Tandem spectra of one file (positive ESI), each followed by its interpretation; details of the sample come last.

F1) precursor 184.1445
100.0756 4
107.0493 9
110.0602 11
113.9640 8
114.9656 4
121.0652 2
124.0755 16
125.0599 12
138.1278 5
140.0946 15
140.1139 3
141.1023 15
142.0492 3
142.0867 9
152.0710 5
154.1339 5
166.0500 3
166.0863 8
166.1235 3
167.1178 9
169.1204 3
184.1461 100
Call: Fragments with one fitting formula: 154.1339 C8H16N3+, 138.1278 C9H16N+, 110.0602 C6H8NO+. No formula scored well. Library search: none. Elutes at 60 s.

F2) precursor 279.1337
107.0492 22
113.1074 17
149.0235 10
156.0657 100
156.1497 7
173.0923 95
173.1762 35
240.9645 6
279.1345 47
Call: Fragments with one fitting formula: 156.0657 C7H10NO3+, 113.1074 C6H13N2+. No formula scored well. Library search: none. Elutes at 62 s.

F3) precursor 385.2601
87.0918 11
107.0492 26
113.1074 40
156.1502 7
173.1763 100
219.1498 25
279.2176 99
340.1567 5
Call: Fragments with one fitting formula: 173.1763 C8H21N4+, 113.1074 C6H13N2+, 87.0918 C4H11N2+. No formula scored well. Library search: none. Elutes at 71 s.

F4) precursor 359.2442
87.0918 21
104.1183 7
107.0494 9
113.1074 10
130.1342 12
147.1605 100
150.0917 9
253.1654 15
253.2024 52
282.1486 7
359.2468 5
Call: Fragments with one fitting formula: 150.0917 C9H12NO+, 147.1605 C6H19N4+, 130.1342 C6H16N3+, 113.1074 C6H13N2+, 107.0494 C7H7O+, 104.1183 C4H14N3+, 87.0918 C4H11N2+. No formula scored well. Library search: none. Elutes at 72 s.

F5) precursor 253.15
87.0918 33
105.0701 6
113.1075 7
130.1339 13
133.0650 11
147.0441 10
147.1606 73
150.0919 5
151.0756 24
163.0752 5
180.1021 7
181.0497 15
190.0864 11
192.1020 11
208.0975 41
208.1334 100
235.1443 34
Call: Fragments with one fitting formula: 147.1606 C6H19N4+, 113.1075 C6H13N2+, 87.0918 C4H11N2+. No formula scored well. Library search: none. Elutes at 78 s.

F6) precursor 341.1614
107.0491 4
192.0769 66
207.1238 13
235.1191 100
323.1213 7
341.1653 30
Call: No formula scored well. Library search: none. Elutes at 80 s.

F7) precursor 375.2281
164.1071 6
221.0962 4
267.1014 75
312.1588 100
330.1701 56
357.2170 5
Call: No formula scored well. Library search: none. Elutes at 90 s.

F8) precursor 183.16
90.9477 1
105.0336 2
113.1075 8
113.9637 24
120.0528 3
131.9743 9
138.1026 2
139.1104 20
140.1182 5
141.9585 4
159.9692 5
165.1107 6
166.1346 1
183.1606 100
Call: Fragments with one fitting formula: 140.1182 C7H14N3+, 138.1026 C7H12N3+, 113.1075 C6H13N2+. No formula scored well. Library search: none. Elutes at 94 s.

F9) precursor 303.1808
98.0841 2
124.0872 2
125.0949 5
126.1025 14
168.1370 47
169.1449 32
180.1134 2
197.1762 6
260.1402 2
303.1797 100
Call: Fragments with one fitting formula: 126.1025 C6H12N3+. No formula scored well. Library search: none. Elutes at 99 s.

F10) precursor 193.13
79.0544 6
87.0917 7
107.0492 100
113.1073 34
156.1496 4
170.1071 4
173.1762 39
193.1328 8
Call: Fragments with one fitting formula: 113.1073 C6H13N2+, 87.0917 C4H11N2+. No formula scored well. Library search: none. Elutes at 106 s.

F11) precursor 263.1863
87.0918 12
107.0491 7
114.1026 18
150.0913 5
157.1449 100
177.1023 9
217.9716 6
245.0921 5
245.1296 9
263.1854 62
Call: Fragments with one fitting formula: 87.0918 C4H11N2+. No formula scored well. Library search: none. Elutes at 107 s.

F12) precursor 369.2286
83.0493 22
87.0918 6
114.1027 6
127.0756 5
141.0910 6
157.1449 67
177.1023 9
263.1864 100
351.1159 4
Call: Fragments with one fitting formula: 127.0756 C7H11O2+, 87.0918 C4H11N2+, 83.0493 C5H7O+. No formula scored well. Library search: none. Elutes at 109 s.

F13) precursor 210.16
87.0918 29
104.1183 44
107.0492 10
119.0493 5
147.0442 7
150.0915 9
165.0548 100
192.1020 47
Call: Fragments with one fitting formula: 150.0915 C9H12NO+, 104.1183 C4H14N3+, 87.0918 C4H11N2+. No formula scored well. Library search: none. Elutes at 117 s.

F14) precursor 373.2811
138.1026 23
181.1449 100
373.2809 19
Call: No formula scored well. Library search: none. Elutes at 121 s.

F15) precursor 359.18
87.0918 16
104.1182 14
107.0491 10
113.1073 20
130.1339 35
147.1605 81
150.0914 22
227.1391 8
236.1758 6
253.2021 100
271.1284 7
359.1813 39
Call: Fragments with one fitting formula: 147.1605 C6H19N4+, 130.1339 C6H16N3+, 113.1073 C6H13N2+, 104.1182 C4H14N3+, 87.0918 C4H11N2+. No formula scored well. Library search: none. Elutes at 123 s.

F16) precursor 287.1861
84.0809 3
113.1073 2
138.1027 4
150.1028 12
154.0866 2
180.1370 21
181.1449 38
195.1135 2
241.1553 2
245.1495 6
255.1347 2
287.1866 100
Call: Fragments with one fitting formula: 113.1073 C6H13N2+, 84.0809 C5H10N+. No formula scored well. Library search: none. Elutes at 125 s.

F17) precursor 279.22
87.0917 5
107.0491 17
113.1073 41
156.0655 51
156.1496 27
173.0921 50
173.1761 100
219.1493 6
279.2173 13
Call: Fragments with one fitting formula: 173.1761 C8H21N4+, 87.0917 C4H11N2+. No formula scored well. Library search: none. Elutes at 126 s.

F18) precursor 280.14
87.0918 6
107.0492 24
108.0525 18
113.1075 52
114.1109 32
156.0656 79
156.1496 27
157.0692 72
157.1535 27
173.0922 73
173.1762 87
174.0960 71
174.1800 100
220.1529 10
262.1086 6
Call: Fragments with one fitting formula: 173.0922 C7H13N2O3+, 113.1075 C6H13N2+, 87.0918 C4H11N2+. No formula scored well. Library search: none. Elutes at 131 s.

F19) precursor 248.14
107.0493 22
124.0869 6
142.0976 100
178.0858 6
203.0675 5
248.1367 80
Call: Fragments with one fitting formula: 124.0869 C6H10N3+, 107.0493 C7H7O+. No formula scored well. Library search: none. Elutes at 131 s.

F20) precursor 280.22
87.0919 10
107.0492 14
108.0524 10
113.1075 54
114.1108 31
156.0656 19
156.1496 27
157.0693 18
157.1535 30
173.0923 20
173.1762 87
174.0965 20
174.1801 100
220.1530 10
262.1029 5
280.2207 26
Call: No formula scored well. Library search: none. Elutes at 132 s.

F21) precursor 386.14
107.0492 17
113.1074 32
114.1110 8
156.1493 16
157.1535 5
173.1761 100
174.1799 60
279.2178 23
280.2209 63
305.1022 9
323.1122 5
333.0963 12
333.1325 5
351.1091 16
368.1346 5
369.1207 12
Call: Fragments with one fitting formula: 173.1761 C8H21N4+, 156.1493 C8H18N3+, 113.1074 C6H13N2+. No formula scored well. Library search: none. Elutes at 135 s.

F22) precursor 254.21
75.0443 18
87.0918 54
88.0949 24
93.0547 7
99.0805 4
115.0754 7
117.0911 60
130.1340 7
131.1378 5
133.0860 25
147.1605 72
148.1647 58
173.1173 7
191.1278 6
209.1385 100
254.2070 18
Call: Fragments with one fitting formula: 147.1605 C6H19N4+, 75.0443 C3H7O2+. No formula scored well. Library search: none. Elutes at 145 s.

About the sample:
Source given for the study: environmental samples
Acquired on: Q Exactive
Preparation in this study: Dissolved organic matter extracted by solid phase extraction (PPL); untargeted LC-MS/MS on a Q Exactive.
Setting: coral reef incubation experiment
Material: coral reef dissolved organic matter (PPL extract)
Extract: solid phase extraction PPL
Title: Coral reef DOM - REACTOME Hawaii 2017
Keywords: Coral, Incubation, Marine DOM
Accession: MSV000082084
